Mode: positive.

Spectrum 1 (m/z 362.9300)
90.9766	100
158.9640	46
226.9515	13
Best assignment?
Likely salt cluster ion: C2H9O10SNa6+. It comes off at 703 s.

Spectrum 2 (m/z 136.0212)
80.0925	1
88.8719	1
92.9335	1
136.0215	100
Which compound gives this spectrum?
Ion formula probably C7H6NS+. A better scan would help confirm this. It comes off at 704 s.

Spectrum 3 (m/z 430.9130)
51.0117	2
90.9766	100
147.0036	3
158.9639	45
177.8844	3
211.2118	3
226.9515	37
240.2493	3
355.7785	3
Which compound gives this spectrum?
Likely salt cluster ion: C6H6O12Na7+. It comes off at 704 s.

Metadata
Organism: Rattus norvegicus
Instrument: Q Exactive
Sample metadata: material: cecum; method: C18 reverse phase, positive mode, Q Exactive; setting: site NY; extract: 50% MeOH
Project: CMI - SEED - Cecum Metabolomics
Tags: rat, cecum, SEED, CMI
